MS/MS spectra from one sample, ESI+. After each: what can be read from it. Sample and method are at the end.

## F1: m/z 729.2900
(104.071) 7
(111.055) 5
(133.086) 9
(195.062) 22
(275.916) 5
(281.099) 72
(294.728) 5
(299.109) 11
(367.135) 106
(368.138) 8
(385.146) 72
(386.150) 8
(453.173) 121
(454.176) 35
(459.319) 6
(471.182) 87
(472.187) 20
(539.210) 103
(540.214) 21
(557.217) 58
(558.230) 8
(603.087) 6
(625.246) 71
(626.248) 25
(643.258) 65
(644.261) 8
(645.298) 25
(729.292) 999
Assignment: Small ions: 133.086 C6H13O3+, 104.071 C4H10NO2+. Retention time: 13.3 min.

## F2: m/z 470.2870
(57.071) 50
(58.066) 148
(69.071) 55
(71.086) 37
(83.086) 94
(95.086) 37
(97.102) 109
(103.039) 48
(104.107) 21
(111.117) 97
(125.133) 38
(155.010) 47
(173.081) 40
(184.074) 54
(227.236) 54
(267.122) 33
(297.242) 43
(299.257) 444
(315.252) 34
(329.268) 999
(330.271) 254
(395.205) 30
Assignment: Small ions: 111.117 C8H15+, 97.102 C7H13+, 83.086 C6H11+, 69.071 C5H9+, 58.066 C3H8N+. Retention time: 13.6 min.

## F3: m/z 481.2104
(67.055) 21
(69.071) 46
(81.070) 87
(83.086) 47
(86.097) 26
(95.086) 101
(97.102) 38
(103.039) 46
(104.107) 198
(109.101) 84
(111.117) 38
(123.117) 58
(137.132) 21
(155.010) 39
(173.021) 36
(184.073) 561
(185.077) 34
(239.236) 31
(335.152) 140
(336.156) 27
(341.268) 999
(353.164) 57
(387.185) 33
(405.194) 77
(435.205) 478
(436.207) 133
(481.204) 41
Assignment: Small ions: 123.117 C9H15+, 109.101 C8H13+, 104.107 C5H14NO+, 95.086 C7H11+, 81.070 C6H9+. Commonly read as 104.107 (choline), though other structures fit. Retention time: 13.5 min.

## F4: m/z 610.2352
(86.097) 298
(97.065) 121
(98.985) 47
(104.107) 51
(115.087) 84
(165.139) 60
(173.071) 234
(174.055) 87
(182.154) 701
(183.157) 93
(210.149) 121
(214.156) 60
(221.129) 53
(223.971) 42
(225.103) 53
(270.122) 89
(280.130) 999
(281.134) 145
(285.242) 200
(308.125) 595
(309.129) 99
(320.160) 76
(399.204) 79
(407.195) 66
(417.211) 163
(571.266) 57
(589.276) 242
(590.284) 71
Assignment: Small ions: 165.139 C10H17N2+, 115.087 C5H11N2O+, 104.107 C5H14NO+, 97.065 C6H9O+, 86.097 C5H12N+. Commonly read as 86.097 (leucine or isoleucine immonium), though other structures fit. Retention time: 13.4 min.

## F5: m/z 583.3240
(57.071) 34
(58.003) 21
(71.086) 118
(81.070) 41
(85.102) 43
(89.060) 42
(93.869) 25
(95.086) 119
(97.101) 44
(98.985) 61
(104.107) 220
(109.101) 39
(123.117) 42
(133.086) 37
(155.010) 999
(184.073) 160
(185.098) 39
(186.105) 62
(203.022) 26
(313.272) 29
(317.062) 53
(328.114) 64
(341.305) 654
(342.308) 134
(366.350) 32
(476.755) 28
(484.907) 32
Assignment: Small ions: 104.107 C5H14NO+, 95.086 C7H11+, 71.086 C5H11+. Commonly read as 104.107 (choline), though other structures fit. Retention time: 13.4 min.

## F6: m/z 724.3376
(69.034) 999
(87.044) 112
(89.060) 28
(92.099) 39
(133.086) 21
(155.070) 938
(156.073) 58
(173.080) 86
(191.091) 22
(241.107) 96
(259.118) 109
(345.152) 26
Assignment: Small ions: 87.044 C4H7O2+, 69.034 C4H5O+. Retention time: 13.4 min.

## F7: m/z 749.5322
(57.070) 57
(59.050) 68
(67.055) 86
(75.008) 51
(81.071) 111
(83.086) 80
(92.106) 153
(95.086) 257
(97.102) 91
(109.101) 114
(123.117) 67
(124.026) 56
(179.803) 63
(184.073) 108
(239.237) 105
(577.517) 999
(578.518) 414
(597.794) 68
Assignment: Small ions: 123.117 C9H15+, 109.101 C8H13+, 97.102 C7H13+, 95.086 C7H11+, 83.086 C6H11+, 81.071 C6H9+, 75.008 C2H3O3+, 67.055 C5H7+, 59.050 C3H7O+, 57.070 C4H9+. Retention time: 13.4 min.

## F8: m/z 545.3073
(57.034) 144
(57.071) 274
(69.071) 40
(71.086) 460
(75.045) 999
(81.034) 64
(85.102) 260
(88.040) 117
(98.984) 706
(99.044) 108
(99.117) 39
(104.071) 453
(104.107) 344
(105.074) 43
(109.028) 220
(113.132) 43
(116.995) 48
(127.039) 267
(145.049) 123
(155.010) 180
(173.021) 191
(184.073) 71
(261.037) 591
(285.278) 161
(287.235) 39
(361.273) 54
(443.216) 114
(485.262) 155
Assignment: Small ions: 109.028 C6H5O2+, 104.107 C5H14NO+, 104.071 C4H10NO2+, 99.044 C5H7O2+, 88.040 C3H6NO2+, 85.102 C6H13+, 81.034 C5H5O+, 75.045 C3H7O2+, 71.086 C5H11+, 57.071 C4H9+, 57.034 C3H5O+. Commonly read as 104.107 (choline), though other structures fit. Retention time: 13.6 min.

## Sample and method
Organism: Theonella swinhoei
Acquired on: Q Exactive
Preparation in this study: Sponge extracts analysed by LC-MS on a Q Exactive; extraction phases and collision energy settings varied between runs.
Project: Theonella swinhoei (white chemotype)
Repository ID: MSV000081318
